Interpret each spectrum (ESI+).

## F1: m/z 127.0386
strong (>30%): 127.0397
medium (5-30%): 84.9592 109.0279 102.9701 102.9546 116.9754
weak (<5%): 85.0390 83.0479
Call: Ion formula probably C6H7O3+. Observed at 0.5 min.

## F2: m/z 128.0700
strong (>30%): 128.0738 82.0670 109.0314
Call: Ion formula probably C6H10NO2+. This scan alone may not settle the call. Observed at 1.0 min.

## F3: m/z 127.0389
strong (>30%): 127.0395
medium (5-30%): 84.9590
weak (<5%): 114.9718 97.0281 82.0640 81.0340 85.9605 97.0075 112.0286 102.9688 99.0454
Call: Ion formula probably C6H7O3+. Observed at 1.1 min.

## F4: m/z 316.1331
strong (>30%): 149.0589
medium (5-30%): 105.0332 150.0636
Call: Formula candidates: C13H22N3O4S+ (69% of fragment height). Observed at 1.1 min.

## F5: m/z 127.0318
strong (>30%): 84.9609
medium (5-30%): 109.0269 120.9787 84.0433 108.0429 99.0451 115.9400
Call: Reads as inorganic or metal-containing ion. Estimated probability 0.80. Observed at 1.2 min.

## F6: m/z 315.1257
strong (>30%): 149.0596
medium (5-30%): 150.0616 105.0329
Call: [M+H]+ of C18H18O5, probably Diethylene glycol dibenzoate, O=C(OCCOCCOC(=O)c1ccccc1)c1ccccc1. Estimated probability 0.89. Observed at 1.2 min.
Candidates for C18H18O5 [M+H]+, with the chance of each: Diethylene glycol dibenzoate, O=C(OCCOCCOC(=O)c1ccccc1)c1ccccc1, p=0.89; other, p=0.11

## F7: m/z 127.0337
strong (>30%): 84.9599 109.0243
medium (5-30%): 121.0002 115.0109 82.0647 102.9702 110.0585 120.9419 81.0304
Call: Losses from the precursor: H2O to 109.0243. Observed at 1.2 min.

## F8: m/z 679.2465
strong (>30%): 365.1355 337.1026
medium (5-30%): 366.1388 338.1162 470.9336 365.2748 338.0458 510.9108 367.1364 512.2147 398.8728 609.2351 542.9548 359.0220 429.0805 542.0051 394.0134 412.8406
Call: Ion formula probably C35H35N8O5S+. Estimated probability 0.58. Observed at 1.3 min.
Candidates for C35H34N8O5S [M+H]+, with the chance of each: [C-]#[N+]C(=Cc1cc2c(s1)-c1ccc(N(C)CCOC(=O)NCc3ccc(COc4nc(N)nc5nc[nH]c45)cc3)cc1C2(C)C)C(=O)OC, p=0.32; COC(=O)C(C#N)=Cc1cc2c(s1)-c1ccc(N(C)CCOC(=O)NCc3ccc(COc4nc(N)nc5nc[nH]c45)cc3)cc1C2(C)C, p=0.06; other, p=0.62

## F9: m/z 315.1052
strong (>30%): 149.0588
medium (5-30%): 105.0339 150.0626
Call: Unknown. Observed at 1.4 min.

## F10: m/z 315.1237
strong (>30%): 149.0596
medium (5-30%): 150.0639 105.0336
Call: [M+H]+ of C18H18O5, probably Diethylene glycol dibenzoate, O=C(OCCOCCOC(=O)c1ccccc1)c1ccccc1. This scan alone may not settle the call. Estimated probability 0.78. Observed at 1.7 min.
Candidates for C18H18O5 [M+H]+, with the chance of each: Diethylene glycol dibenzoate, O=C(OCCOCCOC(=O)c1ccccc1)c1ccccc1, p=0.78; other, p=0.22

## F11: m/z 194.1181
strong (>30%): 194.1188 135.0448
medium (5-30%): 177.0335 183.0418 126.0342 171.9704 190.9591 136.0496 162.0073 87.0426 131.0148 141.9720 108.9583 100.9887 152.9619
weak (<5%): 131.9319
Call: Ion formula probably C11H16NO2+. Observed at 1.7 min.

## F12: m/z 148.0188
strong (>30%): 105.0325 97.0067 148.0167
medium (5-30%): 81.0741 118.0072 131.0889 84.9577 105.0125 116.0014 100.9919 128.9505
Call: Losses from the precursor: CH2O to 118.0072, HNCO to 105.0125. Observed at 1.7 min.

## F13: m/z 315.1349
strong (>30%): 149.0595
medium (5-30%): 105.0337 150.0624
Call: Formula candidates: C17H19N2O4+ (63% of fragment height). Top candidate: [M+H]+ of C17H18N2O4. Observed at 1.9 min.

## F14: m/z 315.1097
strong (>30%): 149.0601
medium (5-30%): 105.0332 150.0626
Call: Formula candidates: C15H15N4O4+ (72% of fragment height). Observed at 1.9 min.

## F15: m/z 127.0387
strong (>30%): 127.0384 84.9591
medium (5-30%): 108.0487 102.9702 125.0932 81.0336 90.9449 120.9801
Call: Ion formula probably C6H7O3+. This scan alone may not settle the call. Observed at 1.9 min.

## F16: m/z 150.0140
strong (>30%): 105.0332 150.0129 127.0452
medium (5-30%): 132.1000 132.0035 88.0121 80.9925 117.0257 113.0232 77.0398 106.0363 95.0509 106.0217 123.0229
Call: Losses from the precursor: H2O to 132.0035. Small ions: 77.0398 C6H5+. Observed at 2.0 min.

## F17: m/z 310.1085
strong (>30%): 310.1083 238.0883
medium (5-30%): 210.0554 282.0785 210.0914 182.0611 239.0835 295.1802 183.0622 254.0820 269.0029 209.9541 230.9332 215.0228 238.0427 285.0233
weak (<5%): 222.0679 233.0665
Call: Ion formula probably C18H16NO4+. Estimated probability 0.57. Observed at 2.3 min.
Candidates for C18H15NO4 [M+H]+, with the chance of each: ethyl 4-(1,3-dioxo-4H-isoquinolin-2-yl)benzoate, CCOC(=O)c1ccc(N2C(=O)Cc3ccccc3C2=O)cc1, p=0.14; other, p=0.86

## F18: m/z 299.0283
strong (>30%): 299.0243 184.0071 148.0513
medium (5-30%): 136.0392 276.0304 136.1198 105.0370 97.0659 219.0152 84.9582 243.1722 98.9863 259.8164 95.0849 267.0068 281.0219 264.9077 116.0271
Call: Likely formula C10H10N4O3S2 ([M+H]+, ion C10H11N4O3S2+). This scan alone may not settle the call. Estimated probability 0.83. Observed at 2.5 min.
Candidates for C10H10N4O3S2 [M+H]+, with the chance of each: Cc1nnc(NS(=O)(=O)c2ccc(NC=O)cc2)s1 (in silico), p=0.12; 4-[(5-methyl-1,3,4-thiadiazol-2-yl)sulfamoyl]benzamide, Cc1nnc(NS(=O)(=O)c2ccc(C(N)=O)cc2)s1, p=0.04; other, p=0.84

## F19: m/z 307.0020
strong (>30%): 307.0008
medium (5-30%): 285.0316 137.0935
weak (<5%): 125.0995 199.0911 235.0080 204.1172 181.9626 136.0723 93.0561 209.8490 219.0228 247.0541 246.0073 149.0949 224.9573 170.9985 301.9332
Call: Ion formula C10H9ClN4NaO2S+; adduct and structure open. This ion alone may not settle the call. Observed at 2.5 min.

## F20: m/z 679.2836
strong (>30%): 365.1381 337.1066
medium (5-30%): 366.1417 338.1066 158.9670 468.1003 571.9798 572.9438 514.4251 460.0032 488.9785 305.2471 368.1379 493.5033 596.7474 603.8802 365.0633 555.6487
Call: Formula candidates: C30H47O17+ (48% of fragment height). Observed at 2.7 min.

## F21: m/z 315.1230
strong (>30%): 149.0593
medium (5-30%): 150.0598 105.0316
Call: [M+H]+ of C18H18O5, probably Diethylene glycol dibenzoate, O=C(OCCOCCOC(=O)c1ccccc1)c1ccccc1. This scan alone may not settle the call. Estimated probability 0.85. Observed at 2.9 min.
Candidates for C18H18O5 [M+H]+, with the chance of each: Diethylene glycol dibenzoate, O=C(OCCOCCOC(=O)c1ccccc1)c1ccccc1, p=0.85; other, p=0.15

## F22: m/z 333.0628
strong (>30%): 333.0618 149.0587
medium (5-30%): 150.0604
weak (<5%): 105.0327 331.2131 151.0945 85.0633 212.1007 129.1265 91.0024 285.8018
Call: [M+Na]+ of C12H14N4O4S; probably Sulfadimethoxine, COc1cc(NS(=O)(=O)c2ccc(N)cc2)nc(OC)n1 or a near isomer. This ion alone may not settle the call. Estimated probability 0.81. Observed at 3.2 min.

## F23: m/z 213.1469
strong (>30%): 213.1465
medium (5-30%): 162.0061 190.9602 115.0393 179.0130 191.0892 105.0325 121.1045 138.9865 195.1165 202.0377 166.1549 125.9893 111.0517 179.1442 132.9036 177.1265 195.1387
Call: Losses from the precursor: 2 H2O to 177.1265. Small ions: 115.0393 C5H7O3+. Observed at 3.6 min.

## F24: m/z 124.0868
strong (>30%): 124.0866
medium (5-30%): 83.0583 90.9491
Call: Ion formula probably C6H10N3+. This scan alone may not settle the call. Observed at 3.7 min.

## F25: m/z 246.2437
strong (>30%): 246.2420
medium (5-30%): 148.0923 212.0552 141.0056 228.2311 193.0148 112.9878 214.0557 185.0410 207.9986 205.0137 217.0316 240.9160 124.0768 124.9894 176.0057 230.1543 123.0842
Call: Ion formula probably C14H32NO2+. This scan alone may not settle the call. Observed at 3.9 min.

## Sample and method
Instrument: impact
Study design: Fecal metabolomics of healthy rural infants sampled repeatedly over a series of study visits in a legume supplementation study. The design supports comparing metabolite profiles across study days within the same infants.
Sample metadata: method: C18 reverse phase, ESI positive, Maxis Impact HD; run type: standard
Data set: Malawi Legume Study
